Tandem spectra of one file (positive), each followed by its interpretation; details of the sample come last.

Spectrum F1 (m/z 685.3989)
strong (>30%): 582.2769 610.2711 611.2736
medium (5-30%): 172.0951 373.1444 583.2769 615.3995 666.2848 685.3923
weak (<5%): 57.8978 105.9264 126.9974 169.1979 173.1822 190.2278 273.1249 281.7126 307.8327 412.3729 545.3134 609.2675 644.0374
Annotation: Best ion formula, uncertain: C36H63O8P2+. This ion alone may not settle the call. RT 10.1 min.

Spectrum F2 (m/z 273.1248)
strong (>30%): 203.0461 [C10H12KO2+ (C5H10 lost)] 273.1259 [precursor]
medium (5-30%): 71.0851 [C5H11+]
weak (<5%): 255.1734
Annotation: Best ion formula, uncertain: C15H22KO2+. This ion alone may not settle the call. Confidence 0.63. RT 10.1 min.

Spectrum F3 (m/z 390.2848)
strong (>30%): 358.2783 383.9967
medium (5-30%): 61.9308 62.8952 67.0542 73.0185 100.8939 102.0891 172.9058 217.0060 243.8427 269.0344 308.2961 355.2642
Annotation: Composition C20H40NO6+; not identified further. This ion alone may not settle the call. RT 10.2 min.

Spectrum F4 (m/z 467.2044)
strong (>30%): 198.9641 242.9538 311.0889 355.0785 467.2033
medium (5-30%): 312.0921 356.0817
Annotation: Tentative formulas, best first: C19H35N2O9S+ (77% of fragment height). RT 10.4 min.

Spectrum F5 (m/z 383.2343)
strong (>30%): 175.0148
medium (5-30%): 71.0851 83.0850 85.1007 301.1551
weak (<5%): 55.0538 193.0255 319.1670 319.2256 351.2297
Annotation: Tentative formulas, best first: C21H36O4P+ (77% of fragment height); C22H36ClO3+ (77% of fragment height). Top candidate: [M+H]+ of C21H35O4P. Under C21H36O4P+: assigned ions: 301.1551 C15H26O4P+, 175.0148 C6H8O4P+, 85.1007 C6H13+, 83.0850 C6H11+, 71.0851 C5H11+. RT 10.4 min.

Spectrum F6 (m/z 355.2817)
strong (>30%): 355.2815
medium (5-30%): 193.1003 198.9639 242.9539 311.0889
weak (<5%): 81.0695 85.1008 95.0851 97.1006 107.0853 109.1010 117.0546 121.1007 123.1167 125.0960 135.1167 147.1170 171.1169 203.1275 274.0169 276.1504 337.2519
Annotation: Composition C19H40NaO4+; not identified further. This ion alone may not settle the call. RT 10.5 min.

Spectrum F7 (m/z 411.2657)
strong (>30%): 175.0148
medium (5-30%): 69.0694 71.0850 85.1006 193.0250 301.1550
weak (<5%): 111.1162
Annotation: Tentative formulas, best first: C23H40O4P+ (80% of fragment height). By mass alone: 85.1006 C6H13+, 71.0850 C5H11+, 69.0694 C5H9+. RT 10.8 min.

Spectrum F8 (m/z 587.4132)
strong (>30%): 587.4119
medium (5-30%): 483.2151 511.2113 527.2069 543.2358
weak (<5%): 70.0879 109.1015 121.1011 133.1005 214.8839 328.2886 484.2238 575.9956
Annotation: Best ion formula, uncertain: C30H60NaO9+. This ion alone may not settle the call. RT 10.8 min.

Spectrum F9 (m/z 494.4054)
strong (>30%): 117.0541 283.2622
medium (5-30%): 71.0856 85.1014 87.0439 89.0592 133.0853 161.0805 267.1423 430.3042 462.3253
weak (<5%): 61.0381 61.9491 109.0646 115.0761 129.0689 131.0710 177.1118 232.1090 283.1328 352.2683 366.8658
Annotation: Tentative formulas, best first: C26H56NO7+ (62% of fragment height). By mass alone: 161.0805 C7H13O4+, 133.0853 C6H13O3+, 117.0541 C5H9O3+, 89.0592 C4H9O2+, 87.0439 C4H7O2+, 71.0856 C5H11+. RT 10.9 min.

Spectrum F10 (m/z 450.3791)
strong (>30%): 117.0540 [C5H9O3+] 223.1167 [C9H19O6+]
medium (5-30%): 54.9685 56.9869 71.0850 [C5H11+] 85.1005 [C6H13+] 87.0440 [C4H7O2+] 89.0591 111.0010 125.0950 [C8H13O+] 133.0849 148.1209 161.0803 [C7H13O4+] 163.0961 [C7H15O4+] 214.2338 331.2113 432.2913
Annotation: [M+NH4]+ of C24H48O6; a weak lead is methyl 2-[2-[2-(2-pentadecoxyethoxy)ethoxy]ethoxy]acetate, CCCCCCCCCCCCCCCOCCOCCOCCOCC(=O)OC or something close to it. Confidence 0.69. RT 10.9 min.
Structure candidates for C24H48O6 [M+NH4]+, most likely first: methyl 2-[2-[2-(2-pentadecoxyethoxy)ethoxy]ethoxy]acetate, CCCCCCCCCCCCCCCOCCOCCOCCOCC(=O)OC, p=0.69 | none of these, p=0.31

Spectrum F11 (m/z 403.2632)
strong (>30%): 221.0955 [C16H13O+] 371.2359 [C27H31O+ (CH4O lost)] 403.2617 [precursor]
medium (5-30%): 105.0694 [C8H9+] 177.1269 [C12H17O+] 261.1268 [C19H17O+] 273.1267 [C20H17O+] 288.1504 301.1578 [C22H21O+] 315.1734 [C23H23O+ (C5H12O lost)] 346.1919 [C24H26O2+•] 353.2249 [C27H29+ (CH6O2 lost)] 355.2048 [C26H27O+ (C2H8O lost)] 356.2131
weak (<5%): 83.0851 121.0643 233.1324 273.1635 [C21H21+] 287.1453 287.1784 [C22H23+] 289.1581 [C21H21O+] 297.1628
Annotation: Best ion formula, uncertain: C28H35O2+. Confidence 0.61. RT 10.9 min.

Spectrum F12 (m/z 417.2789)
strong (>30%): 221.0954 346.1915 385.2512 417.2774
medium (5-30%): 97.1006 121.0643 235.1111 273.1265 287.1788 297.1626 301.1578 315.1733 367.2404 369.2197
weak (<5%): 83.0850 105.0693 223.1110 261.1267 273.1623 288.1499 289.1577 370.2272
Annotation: Tentative formulas, best first: C29H37O2+ (96% of fragment height). Under C29H37O2+: fragment formulas: 385.2512 C28H33O+, 369.2197 C27H29O+, 367.2404 C28H31+, 315.1733 C23H23O+, 301.1578 C22H21O+, 287.1788 C22H23+, 273.1623 C21H21+, 273.1265 C20H17O+, 261.1267 C19H17O+, 235.1111 C17H15O+, 221.0954 C16H13O+, 121.0643 C8H9O+, 105.0693 C8H9+, 97.1006 C7H13+. Losses from the precursor: CH4O to 385.2512. RT 11.0 min.

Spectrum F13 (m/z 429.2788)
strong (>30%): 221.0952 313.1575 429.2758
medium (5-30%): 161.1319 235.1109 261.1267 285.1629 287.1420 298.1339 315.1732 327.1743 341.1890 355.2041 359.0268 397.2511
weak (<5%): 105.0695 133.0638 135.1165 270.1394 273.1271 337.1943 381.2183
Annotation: Tentative formulas, best first: C30H37O2+ (83% of fragment height). Under C30H37O2+: main product ions: 397.2511 C29H33O+, 355.2041 C26H27O+, 341.1890 C25H25O+, 315.1732 C23H23O+, 313.1575 C23H21O+, 287.1420 C21H19O+, 285.1629 C22H21+, 273.1271 C20H17O+, 261.1267 C19H17O+, 235.1109 C17H15O+, 221.0952 C16H13O+, 161.1319 C12H17+, 135.1165 C10H15+, 133.0638 C9H9O+, 105.0695 C8H9+. Losses from the precursor: CH4O to 397.2511. RT 11.0 min.

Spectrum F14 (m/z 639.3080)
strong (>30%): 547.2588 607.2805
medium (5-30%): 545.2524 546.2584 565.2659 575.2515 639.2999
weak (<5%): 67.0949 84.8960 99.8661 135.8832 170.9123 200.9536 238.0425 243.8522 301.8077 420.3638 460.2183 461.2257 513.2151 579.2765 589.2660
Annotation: Best ion formula, uncertain: C37H41N4O6+. What was isolated is the M+2 isotope of that ion. RT 11.2 min.

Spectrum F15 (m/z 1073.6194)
strong (>30%): 397.1551 [C23H26O4P+] 467.2331 [C28H36O4P+] 537.3113
medium (5-30%): 122.0098 315.7477 327.0779 367.2560 463.4568 468.2432 518.6096 544.8751 631.3224 668.2845 876.3187 901.6920 909.5372 1029.2794 1036.0736
weak (<5%): 52.9293 325.0413 623.7705 723.2396
Annotation: Best ion formula, uncertain: C66H91O8P2+. This ion alone may not settle the call. Confidence 0.73. RT 11.7 min.

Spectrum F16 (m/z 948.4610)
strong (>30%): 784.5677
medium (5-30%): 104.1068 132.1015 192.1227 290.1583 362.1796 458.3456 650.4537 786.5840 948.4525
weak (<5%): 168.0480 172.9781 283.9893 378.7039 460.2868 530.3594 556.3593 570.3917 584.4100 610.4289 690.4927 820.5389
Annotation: By mass alone: 132.1015 C6H14NO2+, 104.1068 C5H14NO+. RT 11.9 min.

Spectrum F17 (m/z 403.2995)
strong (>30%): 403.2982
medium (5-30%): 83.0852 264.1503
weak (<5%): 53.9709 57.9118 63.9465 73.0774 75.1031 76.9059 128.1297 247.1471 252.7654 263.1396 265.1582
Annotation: Tentative formulas, best first: C29H39O+ (42% of fragment height). Under C29H39O+: fragments: 265.1582 C19H21O+, 247.1471 C19H19+, 83.0852 C6H11+. RT 12.0 min.

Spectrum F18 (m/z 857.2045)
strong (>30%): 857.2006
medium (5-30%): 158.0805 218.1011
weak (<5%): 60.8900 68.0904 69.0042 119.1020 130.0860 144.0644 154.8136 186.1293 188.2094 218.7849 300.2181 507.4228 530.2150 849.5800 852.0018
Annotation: By mass alone: 158.0805 C7H12NO3+, 144.0644 C6H10NO3+, 130.0860 C6H12NO2+. RT 12.3 min.

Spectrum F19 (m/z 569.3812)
strong (>30%): 345.1293 [C17H22NaO6+] 457.2539 [C25H38NaO6+] 569.3755 [precursor]
weak (<5%): 64.9364 64.9612 66.9733 69.9478 138.9030 145.0905 170.8677 186.8482 187.0072 245.8849 368.4082 376.3846 511.3022 [C29H44NaO6+ (C4H10 lost)] 549.1998
Annotation: Likely Tris(2-ethylhexyl)trimellitate, CCCCC(CC)COC(=O)c1ccc(C(=O)OCC(CC)CCCC)c(C(=O)OCC(CC)CCCC)c1 or a close isomer (C33H54O6, [M+Na]+). Confidence 0.73. RT 13.3 min.
Structure candidates for C33H54O6 [M+Na]+, most likely first: Tris(2-ethylhexyl)trimellitate, CCCCC(CC)COC(=O)c1ccc(C(=O)OCC(CC)CCCC)c(C(=O)OCC(CC)CCCC)c1, p=0.73 | none of these, p=0.27

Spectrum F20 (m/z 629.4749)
strong (>30%): 597.4463 [C36H62NaO5+ (CH4O lost)] 629.4700 [precursor]
medium (5-30%): 331.1866 [C18H28NaO4+]
weak (<5%): 359.1799 447.3489
Annotation: Best ion formula, uncertain: C37H66NaO6+. Confidence 0.82. RT 13.4 min.

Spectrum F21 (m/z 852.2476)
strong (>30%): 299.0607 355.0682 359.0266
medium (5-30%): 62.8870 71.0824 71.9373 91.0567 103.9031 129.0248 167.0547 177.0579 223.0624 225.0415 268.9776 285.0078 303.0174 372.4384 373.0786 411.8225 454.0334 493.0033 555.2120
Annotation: Likely siloxane background ion. Confidence 0.95. RT 13.5 min.

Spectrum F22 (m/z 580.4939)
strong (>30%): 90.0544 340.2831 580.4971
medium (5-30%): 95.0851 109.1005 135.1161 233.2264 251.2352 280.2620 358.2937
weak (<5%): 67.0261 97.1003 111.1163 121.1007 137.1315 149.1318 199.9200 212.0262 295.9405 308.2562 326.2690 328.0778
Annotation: Tentative formulas, best first: C35H66NO5+ (80% of fragment height). By mass alone: 135.1161 C10H15+, 109.1005 C8H13+, 95.0851 C7H11+, 90.0544 C3H8NO2+. RT 13.6 min.

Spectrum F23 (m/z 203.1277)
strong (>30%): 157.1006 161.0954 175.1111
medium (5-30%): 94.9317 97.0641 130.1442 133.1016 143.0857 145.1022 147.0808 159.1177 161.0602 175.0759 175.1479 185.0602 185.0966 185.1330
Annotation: By mass alone: 97.0641 C6H9O+. RT 14.8 min.

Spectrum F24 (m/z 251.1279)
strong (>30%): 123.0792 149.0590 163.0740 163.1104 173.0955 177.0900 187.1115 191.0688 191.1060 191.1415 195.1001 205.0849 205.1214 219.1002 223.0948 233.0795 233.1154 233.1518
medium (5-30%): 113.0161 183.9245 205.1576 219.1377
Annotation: Tentative formulas, best first: C14H19O4+ (53% of fragment height). Top candidate: [M+H]+ of C14H18O4. Under C14H19O4+: peaks explained: 233.1154 C14H17O3+, 223.0948 C12H15O4+, 219.1002 C13H15O3+, 205.1214 C13H17O2+, 205.0849 C12H13O3+, 195.1001 C11H15O3+, 191.1060 C12H15O2+, 191.0688 C11H11O3+, 187.1115 C13H15O+, 177.0900 C11H13O2+, 173.0955 C12H13O+, 163.1104 C11H15O+, 163.0740 C10H11O2+, 149.0590 C9H9O2+, 123.0792 C8H11O+. Losses from the precursor: CH4O to 219.1002, CH2O2 to 205.1214, C2H4O2 to 191.1060, CH2O2 + H2O to 187.1115. RT 15.1 min.

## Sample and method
Source given for the study: environmental samples
Instrument: LTQ Orbitrap Elite
This injection: extract: PPL solid-phase extraction; latitude and longitude as deposited: 32.54 N, 117.13 W; method: LC-MS/MS positive mode, LTQ Orbitrap Elite; setting: surf zone; site: Border Field; material: seawater or river water
Title: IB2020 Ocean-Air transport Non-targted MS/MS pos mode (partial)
